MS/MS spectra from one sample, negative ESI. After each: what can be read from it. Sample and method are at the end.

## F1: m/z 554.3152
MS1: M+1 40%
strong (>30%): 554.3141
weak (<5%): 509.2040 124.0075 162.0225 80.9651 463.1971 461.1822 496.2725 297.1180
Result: C29H48NO7S-; most likely C29H49NO7S as [M-H]-. No structure assigned. This scan alone may not settle the call. Confidence 0.77. Retention 4.6 min. CE 30.
Assigned peaks: 80.9651: HO3S-; 124.0075: C2H6NO3S-; 162.0225: C5H8NO3S-; 297.1180: C18H19NOS-•; 496.2725: C26H42NO6S-; 554.3141: C29H48NO7S- precursor

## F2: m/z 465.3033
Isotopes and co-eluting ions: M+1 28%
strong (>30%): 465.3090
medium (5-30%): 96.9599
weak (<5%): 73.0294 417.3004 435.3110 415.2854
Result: Tentative formulas, best first: C27H45O4S- (84% of fragment height). The first would be C27H46O4S as [M-H]-. Under C27H45O4S-: main product ions: 417.3004 C26H41O4-, 415.2854 C26H39O4-, 96.9599 HO4S-, 73.0294 C3H5O2-. Mass differences fit CH4S to 417.3004. Retention 4.6 min. CE 30.

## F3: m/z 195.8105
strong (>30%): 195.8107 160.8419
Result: Likely inorganic or metal-containing ion. Confidence 0.80. Retention 4.6 min. CE 30.

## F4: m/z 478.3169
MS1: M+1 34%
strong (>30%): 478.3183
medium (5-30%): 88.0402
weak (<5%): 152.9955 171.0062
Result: [M-H]- of C27H45NO6; a weak lead is Ala-CA, CC(NC(=O)CCC(C)C1CCC2C3C(O)CC4CC(O)CCC4(C)C3CC(O)C12C)C(=O)O or something close to it. Class: Steroids and steroid derivatives. Confidence 0.66. Retention 4.6 min. CE 30.
Possible structures for C27H45NO6 [M-H]- (probability): 10% Cholylsarcosine, CC(CCC(=O)N(C)CC(=O)O)C1CCC2C3C(O)CC4CC(O)CCC4(C)C3CC(O)C12C; 9% Ala-CA, CC(NC(=O)CCC(C)C1CCC2C3C(O)CC4CC(O)CCC4(C)C3CC(O)C12C)C(=O)O; 81% none of these
Assigned peaks: 88.0402: C3H6NO2-; 478.3183: C27H44NO6- precursor

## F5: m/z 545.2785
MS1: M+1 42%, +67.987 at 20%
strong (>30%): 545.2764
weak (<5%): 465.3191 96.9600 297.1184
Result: Tentative composition C27H45O9S-. Confidence 0.60. Retention 4.6 min. CE 30.
Possible structures for C27H46O9S [M-H]- (probability): 13% COC1OC(OC)C(O)(CCC2C(=COS(=O)(=O)O)CCC3C2(C)CCC2C(C)(C)CCCC23C)C1O; 87% none of these
Assigned peaks: 96.9600: HO4S-; 297.1184: C11H21O9-; 545.2764: C27H45O9S- precursor

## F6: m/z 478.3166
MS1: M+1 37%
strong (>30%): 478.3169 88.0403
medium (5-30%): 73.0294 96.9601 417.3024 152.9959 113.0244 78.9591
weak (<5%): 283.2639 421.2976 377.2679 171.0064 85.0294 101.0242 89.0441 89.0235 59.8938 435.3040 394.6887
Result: [M-H]- of C27H45NO6; a weak lead is Ala-CA, CC(NC(=O)CCC(C)C1CCC2C3C(O)CC4CC(O)CCC4(C)C3CC(O)C12C)C(=O)O or something close to it. Class: Steroids and steroid derivatives. Confidence 0.63. Retention 4.6 min. CE 30.
Assigned peaks: 73.0294: C3H5O2-; 85.0294: C4H5O2-; 88.0403: C3H6NO2-; 89.0235: C3H5O3-; 101.0242: C4H5O3-; 113.0244: C5H5O3-; 283.2639: C18H35O2-; 377.2679: C23H37O4-; 478.3169: C27H44NO6- precursor

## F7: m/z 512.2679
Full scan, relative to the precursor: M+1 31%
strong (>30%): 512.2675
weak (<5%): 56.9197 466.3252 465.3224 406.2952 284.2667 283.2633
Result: Tentative composition C26H42NO7S-. Possibly formed in the source. Retention 4.6 min. CE 30.

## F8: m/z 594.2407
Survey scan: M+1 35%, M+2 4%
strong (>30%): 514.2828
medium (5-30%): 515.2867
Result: C26H44NO10S2-; most likely C26H45NO10S2 as [M-H]-. No structure assigned. Confidence 0.89. Retention 4.6 min. CE 30.
Possible structures for C26H45NO10S2 [M-H]- (probability): 12% CC(CCC(=O)NCCS(=O)(=O)O)C1CCC2C3C(OS(=O)(=O)O)CC4CC(O)CCC4(C)C3CC(O)C12C; 10% CC(CCC(=O)NCCS(=O)(=O)O)C1CCC2C3C(OS(=O)(=O)O)C(O)C4CC(O)CCC4(C)C3CCC12C; 10% 3-Sulfocholyltaurine, CC(CCC(=O)NCCS(=O)(=O)O)C1CCC2C3C(O)CC4CC(OS(=O)(=O)O)CCC4(C)C3CC(O)C12C; 68% none of these
Assigned peaks: 514.2828: C26H44NO7S-

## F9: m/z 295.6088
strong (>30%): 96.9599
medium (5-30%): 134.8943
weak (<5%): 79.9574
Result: Likely inorganic or metal-containing ion. Confidence 0.80. Retention 4.6 min. CE 30.

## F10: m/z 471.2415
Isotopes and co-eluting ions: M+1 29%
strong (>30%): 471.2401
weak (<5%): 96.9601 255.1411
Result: [M-H]- of C24H40O7S; a weak lead is Ursodeoxycholic acid 3-sulfate, CC(CCC(=O)O)C1CCC2C3C(O)CC4CC(OS(=O)(=O)O)CCC4(C)C3CCC12C or something close to it. Class: Steroids and steroid derivatives. This scan alone may not settle the call. Confidence 0.65. Retention 4.6 min. CE 30.
Possible structures for C24H40O7S [M-H]- (probability): 9% Ursodeoxycholic acid 3-sulfate, CC(CCC(=O)O)C1CCC2C3C(O)CC4CC(OS(=O)(=O)O)CCC4(C)C3CCC12C; 8% 3-Ketopetromyzonol sulfate, CC(CCCOS(=O)(=O)O)C1CCC2C3C(O)CC4CC(=O)CCC4(C)C3CC(O)C12C; 5% CC(CCCOS(=O)(=O)O)C1CCCC2C1C(O)CC1C2C(O)CC2CC(=O)CCC21C; 4% deoxycholic acid 12-sulfate, CC(CCC(=O)O)C1CCC2C3CCC4CC(O)CCC4(C)C3CC(OS(=O)(=O)O)C12C; 74% none of these
Assigned peaks: 96.9601: HO4S-; 255.1411: C14H23O2S-; 471.2401: C24H39O7S- precursor

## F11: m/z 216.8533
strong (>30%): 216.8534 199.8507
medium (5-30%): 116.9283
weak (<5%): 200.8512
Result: Likely inorganic or metal-containing ion. Confidence 0.80. Retention 4.6 min. CE 30.

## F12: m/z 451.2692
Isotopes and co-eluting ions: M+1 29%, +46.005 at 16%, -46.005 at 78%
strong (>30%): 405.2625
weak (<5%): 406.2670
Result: The ion is C25H39O7-. Retention 4.6 min. CE 30.

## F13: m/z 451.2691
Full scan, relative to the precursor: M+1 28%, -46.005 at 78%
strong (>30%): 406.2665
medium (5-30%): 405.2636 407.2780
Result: The ion is C25H39O7-. Much of the strong signal is not assigned to this ion. Retention 4.6 min. CE 30.

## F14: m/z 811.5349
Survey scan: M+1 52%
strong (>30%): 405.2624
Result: Tentative composition C48H75O10-. Retention 4.7 min. CE 30.

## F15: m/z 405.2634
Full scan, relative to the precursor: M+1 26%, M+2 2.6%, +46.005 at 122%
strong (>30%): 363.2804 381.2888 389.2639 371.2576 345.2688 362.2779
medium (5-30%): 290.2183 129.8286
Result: The ion is C24H37O5-. This scan alone may not settle the call. Much of the strong signal is not assigned to this ion. Retention 4.7 min. CE 30.

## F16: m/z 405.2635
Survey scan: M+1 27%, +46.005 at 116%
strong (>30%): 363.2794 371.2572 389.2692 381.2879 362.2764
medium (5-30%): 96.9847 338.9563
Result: The ion is C24H37O5-. Another ion of the same compound would help confirm this. Much of the strong signal is not assigned to this ion. Retention 4.7 min. CE 30.

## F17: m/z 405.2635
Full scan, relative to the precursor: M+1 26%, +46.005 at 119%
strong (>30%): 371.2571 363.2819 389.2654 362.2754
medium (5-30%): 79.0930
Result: The ion is C24H37O5-. Another ion of the same compound would help confirm this. Much of the strong signal is not assigned to this ion. Retention 4.7 min. CE 30.

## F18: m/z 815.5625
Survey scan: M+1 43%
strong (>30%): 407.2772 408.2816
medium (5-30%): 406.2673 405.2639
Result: Tentative composition C48H79O10-. Retention 4.7 min. CE 30.

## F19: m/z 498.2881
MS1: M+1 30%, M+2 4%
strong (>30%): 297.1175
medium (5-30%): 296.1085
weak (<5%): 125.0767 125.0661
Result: Tentative composition C26H44NO6S-. This scan alone may not settle the call. Retention 4.7 min. CE 30.

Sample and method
Species: Mus musculus
Instrument: Thermo Orbitrap Exploris 120
Material: ileal contents
Strain: C57BL/6J
Time: 8 weeks
Dose: 0 mg/kg
Treatment: saline control (gavage)
Extract: 80% methanol-water
Dataset: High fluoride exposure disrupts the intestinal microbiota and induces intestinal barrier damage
